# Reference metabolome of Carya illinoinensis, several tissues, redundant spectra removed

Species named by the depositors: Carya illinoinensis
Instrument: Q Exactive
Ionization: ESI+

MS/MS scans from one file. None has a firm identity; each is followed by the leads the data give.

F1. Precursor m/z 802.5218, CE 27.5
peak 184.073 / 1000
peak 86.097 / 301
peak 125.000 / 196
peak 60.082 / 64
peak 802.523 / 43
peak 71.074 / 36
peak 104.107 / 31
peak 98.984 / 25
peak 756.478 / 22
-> Best ion formula, uncertain: C42H77NO11P+. (p = 0.79).
Fragment ions: 60.082 C3H10N+; 86.097 C5H12N+; 125.000 C2H6O4P+; 184.073 C5H15NO4P+; 802.523 C42H77NO11P+ precursor

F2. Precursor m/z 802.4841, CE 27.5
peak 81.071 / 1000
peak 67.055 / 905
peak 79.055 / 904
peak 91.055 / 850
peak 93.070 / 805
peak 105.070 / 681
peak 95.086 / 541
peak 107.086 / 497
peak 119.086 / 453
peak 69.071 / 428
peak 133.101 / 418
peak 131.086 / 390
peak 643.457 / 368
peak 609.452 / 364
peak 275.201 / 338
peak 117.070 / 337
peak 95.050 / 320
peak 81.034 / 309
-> Fragments with one fitting formula: 133.101 C10H13+, 131.086 C10H11+, 119.086 C9H11+, 117.070 C9H9+, 107.086 C8H11+, 105.070 C8H9+, 95.086 C7H11+, 95.050 C6H7O+, 93.070 C7H9+.

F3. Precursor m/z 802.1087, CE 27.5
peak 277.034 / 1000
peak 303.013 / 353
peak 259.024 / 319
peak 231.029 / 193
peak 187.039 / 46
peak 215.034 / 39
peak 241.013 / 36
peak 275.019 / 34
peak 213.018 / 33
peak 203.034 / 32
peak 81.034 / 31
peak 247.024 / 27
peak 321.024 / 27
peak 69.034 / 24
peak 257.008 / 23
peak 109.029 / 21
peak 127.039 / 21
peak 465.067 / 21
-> Tentatively Pedunculagin, O=C1OCC2OC(O)C3OC(=O)c4cc(O)c(O)c(O)c4-c4c(cc(O)c(O)c4O)C(=O)OC3C2OC(=O)c2cc(O)c(O)c(O)c2-c2c1cc(O)c(O)c2O or a related isomer (C34H24O22, [M+NH4]+). Likely class: Tannins. (p = 0.53).
Chance of each structure for C34H24O22 [M+NH4]+: Pedunculagin, O=C1OCC2OC(O)C3OC(=O)c4cc(O)c(O)c(O)c4-c4c(cc(O)c(O)c4O)C(=O)OC3C2OC(=O)c2cc(O)c(O)c(O)c2-c2c1cc(O)c(O)c2O (0.18); not listed (0.82)
Fragment ions: 187.039 C11H7O3+; 231.029 C12H7O5+; 259.024 C13H7O6+; 277.034 C13H9O7+

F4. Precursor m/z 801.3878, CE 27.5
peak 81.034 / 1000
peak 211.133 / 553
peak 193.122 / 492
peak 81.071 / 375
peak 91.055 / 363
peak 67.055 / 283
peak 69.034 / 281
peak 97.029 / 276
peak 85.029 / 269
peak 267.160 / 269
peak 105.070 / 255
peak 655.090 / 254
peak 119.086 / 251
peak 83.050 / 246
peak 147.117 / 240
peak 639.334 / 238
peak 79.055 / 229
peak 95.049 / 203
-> Best ion formula, uncertain: C39H61O17+. (p = 0.81).
Fragment ions: 67.055 C5H7+; 69.034 C4H5O+; 79.055 C6H7+; 81.034 C5H5O+; 81.071 C6H9+; 83.050 C5H7O+; 85.029 C4H5O2+; 91.055 C7H7+; 95.049 C6H7O+; 97.029 C5H5O2+; 105.070 C8H9+; 119.086 C9H11+; 147.117 C11H15+; 193.122 C12H17O2+; 211.133 C12H19O3+; 267.160 C15H23O4+

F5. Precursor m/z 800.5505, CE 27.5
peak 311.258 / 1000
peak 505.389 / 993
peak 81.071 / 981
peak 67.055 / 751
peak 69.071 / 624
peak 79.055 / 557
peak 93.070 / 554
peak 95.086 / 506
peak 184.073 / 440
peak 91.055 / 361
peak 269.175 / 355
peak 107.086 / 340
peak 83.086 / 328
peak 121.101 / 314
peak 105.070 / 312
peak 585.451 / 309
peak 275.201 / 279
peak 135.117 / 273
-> Fragments with one fitting formula: 135.117 C10H15+, 121.101 C9H13+, 107.086 C8H11+, 105.070 C8H9+, 95.086 C7H11+, 93.070 C7H9+.

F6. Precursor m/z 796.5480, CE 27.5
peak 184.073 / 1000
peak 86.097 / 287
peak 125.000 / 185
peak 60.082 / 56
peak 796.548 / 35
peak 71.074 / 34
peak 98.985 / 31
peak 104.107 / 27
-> Ion C44H79NO9P+, likely [M+H]+ of C44H78NO9P; structure open. Likely class: Glycerophospholipids. (p = 0.81).
Fragment ions: 60.082 C3H10N+; 86.097 C5H12N+; 125.000 C2H6O4P+; 184.073 C5H15NO4P+; 796.548 C44H79NO9P+ precursor

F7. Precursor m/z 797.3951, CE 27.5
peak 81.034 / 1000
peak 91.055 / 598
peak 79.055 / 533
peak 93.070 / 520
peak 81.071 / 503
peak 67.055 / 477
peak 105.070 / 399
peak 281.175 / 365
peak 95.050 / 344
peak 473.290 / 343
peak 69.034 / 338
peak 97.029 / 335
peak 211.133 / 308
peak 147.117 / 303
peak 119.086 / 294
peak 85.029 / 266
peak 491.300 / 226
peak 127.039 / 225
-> Best ion formula, uncertain: C40H61O16+. (p = 0.76).
Fragment ions: 67.055 C5H7+; 69.034 C4H5O+; 79.055 C6H7+; 81.034 C5H5O+; 81.071 C6H9+; 85.029 C4H5O2+; 91.055 C7H7+; 93.070 C7H9+; 95.050 C6H7O+; 97.029 C5H5O2+; 105.070 C8H9+; 119.086 C9H11+; 127.039 C6H7O3+; 147.117 C11H15+; 211.133 C12H19O3+; 281.175 C16H25O4+; 473.290 C28H41O6+; 491.300 C28H43O7+

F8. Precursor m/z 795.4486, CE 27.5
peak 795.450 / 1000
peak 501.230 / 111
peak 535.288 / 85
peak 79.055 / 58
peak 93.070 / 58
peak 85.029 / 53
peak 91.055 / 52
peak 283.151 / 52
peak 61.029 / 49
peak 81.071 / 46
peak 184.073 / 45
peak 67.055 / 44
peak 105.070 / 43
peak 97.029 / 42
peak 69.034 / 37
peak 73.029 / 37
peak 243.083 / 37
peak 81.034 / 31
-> Fragments with one fitting formula: 105.070 C8H9+, 97.029 C5H5O2+, 93.070 C7H9+, 91.055 C7H7+. Possible markers: 91.055 (benzyl or tropylium).

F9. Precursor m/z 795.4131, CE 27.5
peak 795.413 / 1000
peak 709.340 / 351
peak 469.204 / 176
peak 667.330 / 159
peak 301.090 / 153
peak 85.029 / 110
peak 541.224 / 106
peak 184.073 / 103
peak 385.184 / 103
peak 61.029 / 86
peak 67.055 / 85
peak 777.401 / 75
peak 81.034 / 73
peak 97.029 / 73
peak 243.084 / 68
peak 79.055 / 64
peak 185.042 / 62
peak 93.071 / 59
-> Fragments with one fitting formula: 97.029 C5H5O2+.

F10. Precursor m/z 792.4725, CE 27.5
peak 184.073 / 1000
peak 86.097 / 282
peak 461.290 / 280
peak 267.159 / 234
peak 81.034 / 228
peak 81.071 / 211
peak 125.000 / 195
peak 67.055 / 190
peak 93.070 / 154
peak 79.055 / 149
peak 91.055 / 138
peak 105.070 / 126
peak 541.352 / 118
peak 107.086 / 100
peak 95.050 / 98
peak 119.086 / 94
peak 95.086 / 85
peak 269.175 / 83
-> Fragments with one fitting formula: 119.086 C9H11+, 107.086 C8H11+, 105.070 C8H9+, 95.086 C7H11+, 95.050 C6H7O+, 93.070 C7H9+, 91.055 C7H7+.

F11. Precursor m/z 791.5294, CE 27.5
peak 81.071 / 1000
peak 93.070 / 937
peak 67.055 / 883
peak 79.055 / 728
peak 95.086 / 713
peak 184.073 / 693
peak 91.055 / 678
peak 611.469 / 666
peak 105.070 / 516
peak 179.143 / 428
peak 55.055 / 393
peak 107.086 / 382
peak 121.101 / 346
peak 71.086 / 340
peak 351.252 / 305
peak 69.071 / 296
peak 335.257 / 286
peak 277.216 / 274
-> Fragments with one fitting formula: 121.101 C9H13+, 107.086 C8H11+, 105.070 C8H9+, 95.086 C7H11+, 93.070 C7H9+, 71.086 C5H11+.

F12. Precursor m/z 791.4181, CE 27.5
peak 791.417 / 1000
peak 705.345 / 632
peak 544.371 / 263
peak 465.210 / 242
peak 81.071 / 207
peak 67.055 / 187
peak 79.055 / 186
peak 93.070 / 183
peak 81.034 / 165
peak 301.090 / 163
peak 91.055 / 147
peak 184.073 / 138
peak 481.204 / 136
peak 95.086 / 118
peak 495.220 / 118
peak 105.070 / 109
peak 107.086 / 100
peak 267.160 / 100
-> Ion C40H64NaO14+, likely [M+Na]+ of C40H64O14; structure open. (p = 0.80).
Fragment ions: 67.055 C5H7+; 79.055 C6H7+; 81.034 C5H5O+; 81.071 C6H9+; 91.055 C7H7+; 93.070 C7H9+; 95.086 C7H11+; 105.070 C8H9+; 107.086 C8H11+; 184.073 C9H12O4+•; 267.160 C15H23O4+; 301.090 C11H18NaO8+; 465.210 C22H34NaO9+; 481.204 C22H34NaO10+; 495.220 C23H36NaO10+; 705.345 C35H54NaO13+; 791.417 C40H64NaO14+ precursor

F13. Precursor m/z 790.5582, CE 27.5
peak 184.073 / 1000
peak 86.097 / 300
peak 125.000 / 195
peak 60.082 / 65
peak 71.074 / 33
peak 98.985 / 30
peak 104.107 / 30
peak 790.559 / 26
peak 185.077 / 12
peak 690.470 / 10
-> Tentatively the lipid PC 34:2;O2 (C42H80NO10P, [M+H]+). (p = 0.64).
Fragment ions: 60.082 C3H10N+; 86.097 C5H12N+; 125.000 C2H6O4P+; 184.073 C5H15NO4P+; 790.559 C42H81NO10P+ precursor

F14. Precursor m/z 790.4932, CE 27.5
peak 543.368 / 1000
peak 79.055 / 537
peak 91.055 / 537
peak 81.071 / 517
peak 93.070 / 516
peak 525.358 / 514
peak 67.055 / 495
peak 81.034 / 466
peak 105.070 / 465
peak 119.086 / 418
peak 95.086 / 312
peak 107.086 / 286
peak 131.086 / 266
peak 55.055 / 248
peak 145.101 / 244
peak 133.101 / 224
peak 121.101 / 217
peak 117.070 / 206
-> Fragments with one fitting formula: 145.101 C11H13+, 133.101 C10H13+, 131.086 C10H11+, 121.101 C9H13+, 119.086 C9H11+, 117.070 C9H9+, 107.086 C8H11+, 105.070 C8H9+, 95.086 C7H11+, 93.070 C7H9+, 91.055 C7H7+. Possible markers: 91.055 (benzyl or tropylium).

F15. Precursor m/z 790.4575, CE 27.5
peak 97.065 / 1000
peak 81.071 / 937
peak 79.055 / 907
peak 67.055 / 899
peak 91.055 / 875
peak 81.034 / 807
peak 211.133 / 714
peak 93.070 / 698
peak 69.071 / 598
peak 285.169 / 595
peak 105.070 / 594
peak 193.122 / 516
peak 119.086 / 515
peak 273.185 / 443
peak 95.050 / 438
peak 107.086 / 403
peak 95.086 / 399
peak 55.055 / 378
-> Fragments with one fitting formula: 119.086 C9H11+, 107.086 C8H11+, 105.070 C8H9+, 97.065 C6H9O+, 95.086 C7H11+, 95.050 C6H7O+, 93.070 C7H9+, 91.055 C7H7+. Possible markers: 91.055 (benzyl or tropylium).

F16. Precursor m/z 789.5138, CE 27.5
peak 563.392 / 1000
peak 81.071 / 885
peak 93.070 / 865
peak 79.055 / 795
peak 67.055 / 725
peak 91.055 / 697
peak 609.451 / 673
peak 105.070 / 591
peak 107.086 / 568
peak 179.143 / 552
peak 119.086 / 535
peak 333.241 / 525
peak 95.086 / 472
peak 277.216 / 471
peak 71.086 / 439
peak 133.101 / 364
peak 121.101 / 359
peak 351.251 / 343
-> Losses from the precursor: C6H12O6 to 609.451. Fragments with one fitting formula: 133.101 C10H13+, 121.101 C9H13+, 119.086 C9H11+, 107.086 C8H11+, 105.070 C8H9+, 95.086 C7H11+, 93.070 C7H9+, 91.055 C7H7+. Possible markers: 91.055 (benzyl or tropylium).

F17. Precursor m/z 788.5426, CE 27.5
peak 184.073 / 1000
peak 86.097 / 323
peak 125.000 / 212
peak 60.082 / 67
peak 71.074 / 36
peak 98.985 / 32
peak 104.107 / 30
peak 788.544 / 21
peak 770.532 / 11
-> Likely the lipid PS 36:2 (C42H78NO10P, [M+H]+). (p = 0.83).
Fragment ions: 60.082 C3H10N+; 86.097 C5H12N+; 125.000 C2H6O4P+; 184.073 C5H15NO4P+; 788.544 C42H79NO10P+ precursor

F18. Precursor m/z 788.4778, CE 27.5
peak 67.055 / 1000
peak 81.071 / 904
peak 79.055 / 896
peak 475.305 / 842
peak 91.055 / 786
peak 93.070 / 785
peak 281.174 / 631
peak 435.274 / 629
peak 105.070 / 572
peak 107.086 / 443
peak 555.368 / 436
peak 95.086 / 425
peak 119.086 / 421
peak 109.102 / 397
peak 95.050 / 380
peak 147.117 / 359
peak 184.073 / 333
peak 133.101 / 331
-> Fragments with one fitting formula: 147.117 C11H15+, 133.101 C10H13+, 119.086 C9H11+, 109.102 C8H13+, 107.086 C8H11+, 105.070 C8H9+, 95.086 C7H11+, 95.050 C6H7O+, 93.070 C7H9+, 91.055 C7H7+. Possible markers: 91.055 (benzyl or tropylium).

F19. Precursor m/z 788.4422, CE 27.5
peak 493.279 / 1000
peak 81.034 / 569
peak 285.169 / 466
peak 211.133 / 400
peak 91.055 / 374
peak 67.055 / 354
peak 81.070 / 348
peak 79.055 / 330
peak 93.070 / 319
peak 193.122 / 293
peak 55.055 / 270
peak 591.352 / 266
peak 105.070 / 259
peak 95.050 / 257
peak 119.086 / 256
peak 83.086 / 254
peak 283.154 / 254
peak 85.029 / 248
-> Ion C39H66NO15+, likely [M+NH4]+ of C39H62O15; structure open. (p = 0.78).
Fragment ions: 55.055 C4H7+; 67.055 C5H7+; 79.055 C6H7+; 81.034 C5H5O+; 81.070 C6H9+; 83.086 C6H11+; 85.029 C4H5O2+; 91.055 C7H7+; 93.070 C7H9+; 95.050 C6H7O+; 105.070 C8H9+; 119.086 C9H11+; 193.122 C12H17O2+; 211.133 C12H19O3+; 283.154 C15H23O5+; 285.169 C15H25O5+; 493.279 C27H41O8+; 591.352 C33H51O9+

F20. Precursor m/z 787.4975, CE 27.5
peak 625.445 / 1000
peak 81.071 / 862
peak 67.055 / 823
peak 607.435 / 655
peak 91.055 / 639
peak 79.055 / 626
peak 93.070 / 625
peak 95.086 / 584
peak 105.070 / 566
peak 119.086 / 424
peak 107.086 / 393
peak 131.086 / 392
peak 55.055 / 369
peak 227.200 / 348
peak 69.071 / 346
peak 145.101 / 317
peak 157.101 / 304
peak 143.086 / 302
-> Losses from the precursor: C6H10O5 to 625.445, C6H12O6 to 607.435. Fragments with one fitting formula: 157.101 C12H13+, 145.101 C11H13+, 143.086 C11H11+, 131.086 C10H11+, 119.086 C9H11+, 107.086 C8H11+, 105.070 C8H9+, 95.086 C7H11+, 93.070 C7H9+, 91.055 C7H7+. Possible markers: 91.055 (benzyl or tropylium).

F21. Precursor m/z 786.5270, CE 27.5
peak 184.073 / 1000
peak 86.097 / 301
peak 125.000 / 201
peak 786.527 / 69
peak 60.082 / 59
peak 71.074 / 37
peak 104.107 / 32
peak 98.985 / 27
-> Likely the lipid PC 34:4;O2 (C42H76NO10P, [M+H]+). (p = 0.80).
Fragment ions: 60.082 C3H10N+; 86.097 C5H12N+; 125.000 C2H6O4P+; 184.073 C5H15NO4P+; 786.527 C42H77NO10P+ precursor

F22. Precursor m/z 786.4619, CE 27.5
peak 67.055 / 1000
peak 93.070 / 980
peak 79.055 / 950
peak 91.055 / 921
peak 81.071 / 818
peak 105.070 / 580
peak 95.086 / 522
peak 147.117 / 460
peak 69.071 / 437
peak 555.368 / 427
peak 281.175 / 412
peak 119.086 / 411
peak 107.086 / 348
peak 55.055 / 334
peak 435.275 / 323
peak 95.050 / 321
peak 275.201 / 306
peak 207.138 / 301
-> Fragments with one fitting formula: 147.117 C11H15+, 119.086 C9H11+, 107.086 C8H11+, 105.070 C8H9+, 95.086 C7H11+, 95.050 C6H7O+, 93.070 C7H9+, 91.055 C7H7+. Possible markers: 91.055 (benzyl or tropylium).

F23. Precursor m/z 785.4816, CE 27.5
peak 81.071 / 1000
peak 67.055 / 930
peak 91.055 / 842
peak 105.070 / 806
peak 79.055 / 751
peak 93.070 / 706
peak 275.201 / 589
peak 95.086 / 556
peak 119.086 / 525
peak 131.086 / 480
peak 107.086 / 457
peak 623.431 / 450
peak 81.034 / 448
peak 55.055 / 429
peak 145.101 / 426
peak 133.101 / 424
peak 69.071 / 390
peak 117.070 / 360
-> Losses from the precursor: C6H10O5 to 623.431. Fragments with one fitting formula: 145.101 C11H13+, 133.101 C10H13+, 131.086 C10H11+, 119.086 C9H11+, 117.070 C9H9+, 107.086 C8H11+, 105.070 C8H9+, 95.086 C7H11+, 93.070 C7H9+, 91.055 C7H7+. Possible markers: 91.055 (benzyl or tropylium).

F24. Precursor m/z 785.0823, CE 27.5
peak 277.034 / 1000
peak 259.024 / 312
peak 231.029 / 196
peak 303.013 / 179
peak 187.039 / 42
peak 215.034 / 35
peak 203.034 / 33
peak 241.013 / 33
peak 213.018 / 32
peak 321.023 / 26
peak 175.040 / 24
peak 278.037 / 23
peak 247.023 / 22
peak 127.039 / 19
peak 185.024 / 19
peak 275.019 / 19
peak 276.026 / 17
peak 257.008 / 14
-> Ion C34H25O22+, likely [M+H]+ of C34H24O22; structure open. Likely class: Tannins. (p = 0.93).
Chance of each structure for C34H24O22 [M+H]+: Pedunculagin, O=C1OCC2OC(O)C3OC(=O)c4cc(O)c(O)c(O)c4-c4c(cc(O)c(O)c4O)C(=O)OC3C2OC(=O)c2cc(O)c(O)c(O)c2-c2c1cc(O)c(O)c2O (0.30); not listed (0.70)
Fragment ions: 187.039 C11H7O3+; 231.029 C12H7O5+; 259.024 C13H7O6+; 277.034 C13H9O7+

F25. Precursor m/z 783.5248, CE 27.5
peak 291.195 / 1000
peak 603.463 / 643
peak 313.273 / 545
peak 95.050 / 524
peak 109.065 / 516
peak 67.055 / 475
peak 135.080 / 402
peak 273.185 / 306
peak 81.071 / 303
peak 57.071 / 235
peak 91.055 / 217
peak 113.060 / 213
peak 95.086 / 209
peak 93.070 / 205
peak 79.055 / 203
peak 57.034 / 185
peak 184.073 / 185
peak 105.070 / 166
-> Losses from the precursor: C6H12O6 to 603.463. Fragments with one fitting formula: 135.080 C9H11O+, 113.060 C6H9O2+, 109.065 C7H9O+, 105.070 C8H9+, 95.086 C7H11+, 95.050 C6H7O+, 93.070 C7H9+.
